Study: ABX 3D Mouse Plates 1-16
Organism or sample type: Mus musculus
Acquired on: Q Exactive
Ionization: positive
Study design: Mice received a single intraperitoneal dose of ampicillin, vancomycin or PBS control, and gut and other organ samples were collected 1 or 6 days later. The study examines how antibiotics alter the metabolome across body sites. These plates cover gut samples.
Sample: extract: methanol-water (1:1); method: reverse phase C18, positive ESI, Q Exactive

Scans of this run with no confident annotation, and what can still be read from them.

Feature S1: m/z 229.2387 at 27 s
84.081 [100] C5H10N+ / 112.112 [35] C7H14N+ / 129.139 [32] C7H17N2+
172.953 [17] / 127.123 [14] C7H15N2+ / 85.029 [14]
98.097 [12] C6H12N+ / 72.081 [12] C4H10N+ / 70.066 [11] C4H8N+
86.097 [9] C5H12N+ / 229.239 [8] precursor / 58.066 [8] C3H8N+
183.113 [8] / 190.963 [7] / 84.045 [6]
154.942 [6] / 187.917 [5] / 129.102 [4]
-> Likely formula C12H28N4 ([M+H]+, ion C12H29N4+). Estimated probability 0.75.
Possible structures for C12H28N4 [M+H]+ (probability): CC=NCCCNCCCCNCCCN (0.10) | 1,4,8,13-tetrazacyclohexadecane, C1CCNCCCNCCNCCCNC1 (0.07) | other (0.83)

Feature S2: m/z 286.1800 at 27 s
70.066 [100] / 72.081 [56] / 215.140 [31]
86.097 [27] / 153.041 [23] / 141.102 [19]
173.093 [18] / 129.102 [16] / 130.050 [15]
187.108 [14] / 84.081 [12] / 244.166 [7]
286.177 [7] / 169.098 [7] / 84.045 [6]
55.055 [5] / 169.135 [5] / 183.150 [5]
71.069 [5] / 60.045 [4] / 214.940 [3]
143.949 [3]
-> Small ions: 86.097 C5H12N+, 84.081 C5H10N+, 84.045 C4H6NO+, 72.081 C4H10N+, 70.066 C4H8N+, 55.055 C4H7+.

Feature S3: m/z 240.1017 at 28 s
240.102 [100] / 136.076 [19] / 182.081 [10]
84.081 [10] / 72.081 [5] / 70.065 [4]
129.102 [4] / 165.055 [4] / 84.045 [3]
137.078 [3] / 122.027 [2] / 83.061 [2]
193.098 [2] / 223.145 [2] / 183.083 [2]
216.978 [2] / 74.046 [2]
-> Ion formula probably C15H14NO2+. This scan alone may not settle the call.

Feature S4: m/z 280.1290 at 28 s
120.081 [100] C8H10N+ / 221.019 [22] / 104.107 [16] C5H14NO+
70.066 [11] C4H8N+ / 86.096 [6] C5H12N+ / 205.097 [6] C11H13N2O2+ loss of C2H5NO2
177.103 [5] C10H13N2O+ / 121.084 [3]
-> Likely Phe-Gly-Gly, NC(Cc1ccccc1)C(=O)NCC(=O)NCC(=O)O or a close isomer (C13H17N3O4, [M+H]+). Estimated probability 0.77.
Possible structures for C13H17N3O4 [M+H]+ (probability): Phe-Gly-Gly, NC(Cc1ccccc1)C(=O)NCC(=O)NCC(=O)O (0.77) | other (0.23)

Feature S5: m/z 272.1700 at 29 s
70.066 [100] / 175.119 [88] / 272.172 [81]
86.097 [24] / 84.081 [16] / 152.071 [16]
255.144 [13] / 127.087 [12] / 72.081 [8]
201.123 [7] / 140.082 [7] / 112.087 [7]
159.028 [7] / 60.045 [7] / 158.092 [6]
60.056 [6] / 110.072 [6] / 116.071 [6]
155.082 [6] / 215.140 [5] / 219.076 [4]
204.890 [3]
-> Neutral losses: NH3 to 255.144. Small ions: 158.092 C6H12N3O2+, 155.082 C7H11N2O2+, 140.082 C6H10N3O+, 127.087 C6H11N2O+, 112.087 C5H10N3+, 110.072 C5H8N3+, 86.097 C5H12N+, 84.081 C5H10N+, 72.081 C4H10N+, 70.066 C4H8N+, 60.045 C2H6NO+.

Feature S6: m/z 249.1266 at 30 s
72.081 [100] C4H10N+ / 136.062 [56] / 150.059 [26] C5H12NO2S+ loss of C5H9NO
104.053 [6] C4H10NS+ / 55.055 [6] C4H7+ / 222.044 [5]
249.127 [5] precursor
-> [M+H]+ of C10H20N2O3S; a weak lead is CSCCC(NC(=O)C(N)C(C)C)C(=O)O or something close to it. Class: Carboxylic acids and derivatives. Estimated probability 0.53.
Possible structures for C10H20N2O3S [M+H]+ (probability): CSCCC(NC(=O)C(N)C(C)C)C(=O)O (0.53) | other (0.47)

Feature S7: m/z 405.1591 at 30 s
86.097 [100] C5H12N+ / 361.170 [95] C12H26N4NaO7+ loss of CO2 / 176.071 [66] C10H10NO2+
127.033 [43] / 97.029 [42] C5H5O2+ / 158.060 [41] C10H8NO+
302.098 [41] / 70.065 [20] C4H8N+ / 173.129 [9] C8H17N2O2+
254.150 [9] C12H20N3O3+ / 362.175 [8] / 177.074 [7]
120.080 [6] C8H10N+ / 131.081 [6] C5H11N2O2+ / 84.081 [6] C5H10N+
129.103 [5] C6H13N2O+ / 84.045 [5] C4H6NO+ / 72.081 [5] C4H10N+
60.081 [5] C3H10N+ / 119.128 [5] C4H15N4+ / 106.847 [4]
81.071 [4]
-> Ion formula probably C13H26N4NaO9+. This ion alone may not settle the call. Estimated probability 0.58.

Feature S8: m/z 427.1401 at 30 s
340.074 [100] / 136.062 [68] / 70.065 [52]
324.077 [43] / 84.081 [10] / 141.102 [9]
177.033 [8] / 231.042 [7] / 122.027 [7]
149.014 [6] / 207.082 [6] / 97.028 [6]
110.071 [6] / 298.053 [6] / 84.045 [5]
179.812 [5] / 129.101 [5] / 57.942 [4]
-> Small ions: 136.062 C5H6N5+, 110.071 C5H8N3+, 97.028 C5H5O2+, 84.081 C5H10N+, 84.045 C4H6NO+, 70.065 C4H8N+.

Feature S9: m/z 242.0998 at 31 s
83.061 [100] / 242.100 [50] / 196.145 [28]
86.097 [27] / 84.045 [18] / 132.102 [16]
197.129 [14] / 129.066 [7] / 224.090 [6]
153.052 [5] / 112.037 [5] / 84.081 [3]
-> Composition C9H17NNaO5+; not identified further.

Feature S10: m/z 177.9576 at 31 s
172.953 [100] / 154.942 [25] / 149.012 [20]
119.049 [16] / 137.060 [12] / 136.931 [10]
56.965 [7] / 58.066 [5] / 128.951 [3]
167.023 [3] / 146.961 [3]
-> Likely inorganic or metal-containing ion. Estimated probability 0.80.

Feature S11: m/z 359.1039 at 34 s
261.127 [100] C11H21N2O3S+ from *CC(C)(C)C(O)C(=O)NCCC(=O)NCCS / 70.065 [29] C4H8N+ / 86.097 [15] C5H12N+
88.022 [13] C3H6NS+ / 129.103 [13] C6H13N2O+ / 184.097 [7] C9H14NO3+
132.048 [7] C5H10NOS+ from *CCC(=O)NCCS / 72.081 [6] C4H10N+ / 142.087 [6] C7H12NO2+
243.116 [6] / 262.131 [5] / 159.059 [5] C6H11N2OS+
84.081 [5] C5H10N+ / 130.050 [4] C5H8NO3+ / 99.055 [4] C4H7N2O+
215.139 [4] / 183.042 [4] / 84.045 [4]
114.037 [3]
-> [M+H]+ of C11H23N2O7PS, probably Phosphopantetheine, CC(C)(COP(=O)(O)O)C(O)C(=O)NCCC(=O)NCCS. Estimated probability 0.73.
Possible structures for C11H23N2O7PS [M+H]+ (probability): Phosphopantetheine, CC(C)(COP(=O)(O)O)C(O)C(=O)NCCC(=O)NCCS (0.73) | 4'-Phosphopantetheine, CC(C)(COO[PH](=O)O)C(O)C(=O)NCCC(=O)NCCS (0.07) | CC(C)(CO)C(OP(=O)(O)O)C(=O)NCCC(=O)NCCS (0.03) | other (0.17)

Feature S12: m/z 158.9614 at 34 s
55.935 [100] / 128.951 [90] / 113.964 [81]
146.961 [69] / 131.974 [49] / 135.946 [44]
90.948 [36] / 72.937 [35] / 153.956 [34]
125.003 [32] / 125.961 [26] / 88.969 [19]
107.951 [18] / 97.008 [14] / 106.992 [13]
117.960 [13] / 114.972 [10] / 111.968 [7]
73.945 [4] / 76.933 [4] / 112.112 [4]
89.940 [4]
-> Likely inorganic or metal-containing ion. Estimated probability 0.80.

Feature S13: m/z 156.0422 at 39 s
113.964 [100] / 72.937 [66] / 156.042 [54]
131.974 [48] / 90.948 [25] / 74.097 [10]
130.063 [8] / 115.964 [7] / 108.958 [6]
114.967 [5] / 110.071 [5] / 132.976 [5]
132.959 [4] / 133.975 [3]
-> Likely inorganic or metal-containing ion. This scan alone may not settle the call. Estimated probability 0.78.

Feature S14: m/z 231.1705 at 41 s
86.097 [100] C5H12N+ / 72.081 [53] C4H10N+ / 85.029 [48] C4H5O2+
173.081 [8] / 70.065 [6] C4H8N+ / 231.170 [5] precursor
60.081 [5] C3H10N+ / 84.960 [3]
-> Likely formula C11H22N2O3 ([M+H]+, ion C11H23N2O3+). Class: Carboxylic acids and derivatives. Estimated probability 0.98.
Possible structures for C11H22N2O3 [M+H]+ (probability): Valylleucine, CC(C)CC(NC(=O)C(N)C(C)C)C(=O)O (0.18) | ValylIsoleucine, CCC(C)C(NC(=O)C(N)C(C)C)C(=O)O (0.08) | other (0.74)

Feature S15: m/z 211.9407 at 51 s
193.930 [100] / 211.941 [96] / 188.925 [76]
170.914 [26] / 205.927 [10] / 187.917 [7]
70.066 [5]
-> Likely inorganic or metal-containing ion. Estimated probability 0.80.

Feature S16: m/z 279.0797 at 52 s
148.076 [100] C9H10NO+ / 132.011 [75] C4H6NO2S+ / 190.032 [32] C10H8NOS+ loss of C3H7NO2
134.060 [23] C8H8NO+ / 86.006 [18] C3H4NS+ / 192.048 [15] C10H10NOS+ loss of C3H5NO2
146.027 [8] C5H8NO2S+ / 100.022 [8] C4H6NS+ / 149.024 [7] C8H5O3+
174.080 [4]
-> [M+H]+ of C13H14N2O3S; best candidate, uncertain: O=C(O)C1CSC(Cc2c[nH]c3ccc(O)cc23)N1. Estimated probability 0.69.
Possible structures for C13H14N2O3S [M+H]+ (probability): O=C(O)C1CSC(Cc2c[nH]c3ccc(O)cc23)N1 (0.69) | other (0.31)

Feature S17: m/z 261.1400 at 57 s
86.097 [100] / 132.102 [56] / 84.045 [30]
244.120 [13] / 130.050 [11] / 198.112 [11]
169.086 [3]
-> Small ions: 86.097 C5H12N+, 84.045 C4H6NO+.

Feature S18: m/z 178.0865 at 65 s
160.076 [100] C10H10NO+ loss of H2O / 178.086 [28] precursor / 172.952 [22]
132.081 [6] C9H10N+ loss of CH2O2 / 119.050 [5] C8H7O+ loss of C2H5NO / 149.012 [5]
154.942 [5] / 161.078 [5] / 146.060 [5] C9H8NO+ loss of CH4O
56.965 [3]
-> [M+H]+ of C10H11NO2, probably 5-Hydroxytryptophol, OCCc1c[nH]c2ccc(O)cc12. Estimated probability 0.74.
Possible structures for C10H11NO2 [M+H]+ (probability): 5-Hydroxytryptophol, OCCc1c[nH]c2ccc(O)cc12 (0.74) | other (0.26)

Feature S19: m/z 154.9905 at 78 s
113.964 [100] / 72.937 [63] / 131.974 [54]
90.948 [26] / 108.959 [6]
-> Likely inorganic or metal-containing ion. Estimated probability 0.80.

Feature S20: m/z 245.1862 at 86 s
86.097 [100] C5H12N+ / 85.029 [32] C4H5O2+ / 187.097 [6]
69.070 [5] C5H9+ / 132.102 [3]
-> [M+H]+ of C12H24N2O3; a weak lead is Leucylleucine, CC(C)CC(N)C(=O)NC(CC(C)C)C(=O)O or something close to it. Estimated probability 0.56.
Possible structures for C12H24N2O3 [M+H]+ (probability): Leucylleucine, CC(C)CC(N)C(=O)NC(CC(C)C)C(=O)O (0.56) | H-Leu-Ile-OH, CCC(C)C(NC(=O)C(N)CC(C)C)C(=O)O (0.05) | H-Ile-Leu-OH, CCC(C)C(N)C(=O)NC(CC(C)C)C(=O)O (0.04) | Isoleucylisoleucine, CCC(C)C(N)C(=O)NC(C(=O)O)C(C)CC (0.03) | other (0.32)

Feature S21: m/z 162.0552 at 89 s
162.055 [100] precursor / 139.982 [13] / 134.060 [11] C8H8NO+ loss of CO
144.045 [8] C9H6NO+ loss of H2O / 84.960 [7] / 116.050 [6] C8H6N+ loss of CH2O2
116.966 [5] / 105.034 [3] C7H5O+ loss of C2H3NO / 80.945 [3]
138.986 [1] / 102.970 [1] / 131.974 [1]
137.987 [1] / 113.964 [1] / 106.065 [1] C7H8N+ loss of C2O2
-> Likely formula C9H7NO2 ([M+H]+, ion C9H8NO2+). Estimated probability 0.83.
Possible structures for C9H7NO2 [M+H]+ (probability): 2,4-Quinolinediol, Oc1cc(O)c2ccccc2n1 (0.13) | 2,3-dihydroisoquinoline-1,4-dione, O=C1CNC(=O)c2ccccc21 (0.04) | quinoline-2,6-diol, Oc1ccc2nc(O)ccc2c1 (0.03) | 1,2-dihydroisoquinoline-3,4-dione, O=C1NCc2ccccc2C1=O (0.03) | other (0.77)

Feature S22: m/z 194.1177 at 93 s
194.118 [100] precursor / 135.044 [63] C8H7O2+ loss of C3H9N / 188.925 [28]
58.066 [22] C3H8N+ / 170.914 [10] / 107.049 [3] C7H7O+ loss of C4H9NO
-> [M]+ of C11H16NO2; a weak lead is (4-carboxyphenyl)methyl-trimethylazanium, C[N+](C)(C)Cc1ccc(C(=O)O)cc1 or something close to it. Estimated probability 0.52.
Possible structures for C11H16NO2 [M]+ (probability): (4-carboxyphenyl)methyl-trimethylazanium, C[N+](C)(C)Cc1ccc(C(=O)O)cc1 (0.43) | (3-carboxyphenyl)methyl-trimethylazanium, C[N+](C)(C)Cc1cccc(C(=O)O)c1 (0.03) | other (0.54)
